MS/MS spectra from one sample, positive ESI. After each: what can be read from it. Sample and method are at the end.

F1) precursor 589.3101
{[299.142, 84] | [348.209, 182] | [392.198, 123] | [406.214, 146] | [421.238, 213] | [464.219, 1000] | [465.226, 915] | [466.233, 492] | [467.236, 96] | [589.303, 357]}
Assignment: C33H41N4O6+; most likely C33H40N4O6 as [M+H]+. No structure assigned. Estimated probability 0.87. RT 291 s.
Possible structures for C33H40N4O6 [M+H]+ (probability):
- CC=C1C(=CC2=NC(=Cc3[nH]c(CC4NC(=O)C(CC)=C4C)c(C)c3CCC(=O)O)C(CCC(=O)O)=C2C)NC(=O)C1C (in silico) (13%)
- not listed (87%)
Peak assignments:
- 589.303 precursor
- 466.233 C26H32N3O5+
- 465.226 C28H33O6+
- 464.219 C26H30N3O5+
- 406.214 C24H28N3O3+
- 392.198 C23H26N3O3+
- 348.209 C22H26N3O+
- 299.142 C17H19N2O3+

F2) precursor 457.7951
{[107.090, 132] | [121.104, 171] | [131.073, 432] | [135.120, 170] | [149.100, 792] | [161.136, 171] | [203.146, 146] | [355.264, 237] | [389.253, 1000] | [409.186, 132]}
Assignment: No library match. No formula scored well. RT 300 s.

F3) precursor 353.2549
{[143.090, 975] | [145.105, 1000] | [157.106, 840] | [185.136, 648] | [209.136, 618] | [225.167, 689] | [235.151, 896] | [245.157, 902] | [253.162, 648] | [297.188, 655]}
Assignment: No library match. Ranked ion formulas (unconfirmed): C21H37O2S+, score 0.29. RT 305 s.

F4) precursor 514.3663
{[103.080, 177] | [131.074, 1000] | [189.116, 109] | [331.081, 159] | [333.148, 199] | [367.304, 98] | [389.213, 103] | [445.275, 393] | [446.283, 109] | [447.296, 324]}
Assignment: Tentative composition C24H52NO10+. This scan alone may not settle the call. Estimated probability 0.60. RT 319 s.
Peak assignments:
- 447.296 C23H43O8+ (CH9NO2 lost)

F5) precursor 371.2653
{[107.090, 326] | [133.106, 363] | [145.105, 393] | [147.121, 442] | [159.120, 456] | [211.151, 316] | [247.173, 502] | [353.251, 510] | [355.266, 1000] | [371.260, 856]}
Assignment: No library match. Ranked ion formulas (unconfirmed): C21H39O3S+, score 0.09. RT 321 s.

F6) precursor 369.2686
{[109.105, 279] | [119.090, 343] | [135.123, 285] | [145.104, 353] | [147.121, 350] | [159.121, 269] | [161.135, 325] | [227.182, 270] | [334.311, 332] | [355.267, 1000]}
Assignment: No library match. No formula scored well. RT 332 s.

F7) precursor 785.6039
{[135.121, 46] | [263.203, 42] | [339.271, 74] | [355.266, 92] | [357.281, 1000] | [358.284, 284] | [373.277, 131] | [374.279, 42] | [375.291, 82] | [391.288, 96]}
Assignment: Tentative composition C48H81O8+. This scan alone may not settle the call. Estimated probability 0.63. RT 341 s.
Possible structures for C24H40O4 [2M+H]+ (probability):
- Deoxycholic acid, CC(CCC(=O)O)C1CCC2C3CCC4CC(O)CCC4(C)C3CC(O)C12C (30%)
- ChenoDeoxyCholic acid, CC(CCC(=O)O)C1CCC2C3C(O)CC4CC(O)CCC4(C)C3CCC12C (7%)
- Hyodeoxycholic acid, CC(CCC(=O)O)C1CCC2C3CC(O)C4CC(O)CCC4(C)C3CCC12C (3%)
- not listed (60%)
Peak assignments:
- 391.288 C24H39O4+
- 375.291 C24H39O3+
- 373.277 C24H37O3+
- 357.281 C24H37O2+
- 355.266 C24H35O2+
- 339.271 C24H35O+
- 263.203 C17H27O2+

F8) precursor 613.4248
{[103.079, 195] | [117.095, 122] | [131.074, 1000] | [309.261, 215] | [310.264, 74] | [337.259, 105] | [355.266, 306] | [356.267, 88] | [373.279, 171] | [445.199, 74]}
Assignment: Tentative composition C30H61O12+. This scan alone may not settle the call. Some main peaks are unassigned, so the spectrum may be mixed. RT 351 s.

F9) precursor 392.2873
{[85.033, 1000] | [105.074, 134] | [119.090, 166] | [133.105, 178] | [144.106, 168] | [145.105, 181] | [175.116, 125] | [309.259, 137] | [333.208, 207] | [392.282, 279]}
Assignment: Tentative composition C24H39O4+. What was isolated is the M+1 isotope of that ion. RT 361 s.

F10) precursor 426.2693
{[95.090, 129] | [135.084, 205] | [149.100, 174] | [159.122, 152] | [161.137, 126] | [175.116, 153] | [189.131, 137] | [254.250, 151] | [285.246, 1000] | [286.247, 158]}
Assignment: Tentative composition C23H40NO4S+. Estimated probability 0.56. RT 362 s.
Possible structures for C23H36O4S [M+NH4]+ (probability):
- C=CC1(C)CC(OC(=O)CSC)C2(C)C(C)CCC3(CCC(=O)C32)C(C)C1O (15%)
- not listed (85%)
Peak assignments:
- 285.246 C17H33O3+
- 254.250 C16H32NO+
- 189.131 C10H21OS+
- 175.116 C9H19OS+
- 161.137 C9H21S+
- 159.122 C9H19S+
- 149.100 C7H17OS+
- 135.084 C6H15OS+

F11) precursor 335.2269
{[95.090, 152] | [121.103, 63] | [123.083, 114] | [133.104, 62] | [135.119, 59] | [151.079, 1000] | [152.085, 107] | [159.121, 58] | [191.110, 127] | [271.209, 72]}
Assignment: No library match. Ranked ion formulas (unconfirmed): C17H35O4S+, score 0.35. Low-mass fragments fit 135.119 C10H15+, 121.103 C9H13+. RT 362 s.

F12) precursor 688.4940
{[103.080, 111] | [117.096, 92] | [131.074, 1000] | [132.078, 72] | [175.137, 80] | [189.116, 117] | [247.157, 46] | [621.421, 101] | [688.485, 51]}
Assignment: Tentative composition C33H70NO13+. This scan alone may not settle the call. Estimated probability 0.70. RT 365 s.
Peak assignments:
- 688.485 precursor
- 621.421 C32H61O11+ (CH9NO2 lost)

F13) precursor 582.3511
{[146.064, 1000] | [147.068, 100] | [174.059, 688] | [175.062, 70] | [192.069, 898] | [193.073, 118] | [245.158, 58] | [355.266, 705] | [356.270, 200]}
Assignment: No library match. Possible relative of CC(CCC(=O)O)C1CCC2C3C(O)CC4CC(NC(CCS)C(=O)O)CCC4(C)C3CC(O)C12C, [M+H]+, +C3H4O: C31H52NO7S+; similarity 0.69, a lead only. No formula scored well. RT 376 s.

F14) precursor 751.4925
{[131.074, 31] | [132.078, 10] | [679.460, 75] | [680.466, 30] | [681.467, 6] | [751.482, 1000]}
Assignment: Tentative composition C36H72NaO14+. This ion alone may not settle the call. Estimated probability 0.63. RT 381 s.
Peak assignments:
- 751.482 precursor
- 679.460 C33H68NaO12+ (C3H4O2 lost)

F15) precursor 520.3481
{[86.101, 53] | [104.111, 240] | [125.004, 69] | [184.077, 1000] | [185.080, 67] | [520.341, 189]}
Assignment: C26H51NO7P+; most likely C26H50NO7P as [M+H]+. No structure assigned. Estimated probability 0.98. RT 387 s.
Peak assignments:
- 520.341 precursor
- 184.077 C12H10NO+

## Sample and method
Organism or sample type: Mus musculus
Instrument: impact
Study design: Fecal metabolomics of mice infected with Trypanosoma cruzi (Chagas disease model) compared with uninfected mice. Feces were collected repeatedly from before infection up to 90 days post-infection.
This injection: method: LC-MS C18 positive ESI, maXis Impact; treatment: uninfected control; time: day 21 post-infection; extract: 50% methanol; health: healthy; latitude and longitude as deposited: 32.84 N, 117.26 W; material: feces; infection phase: post
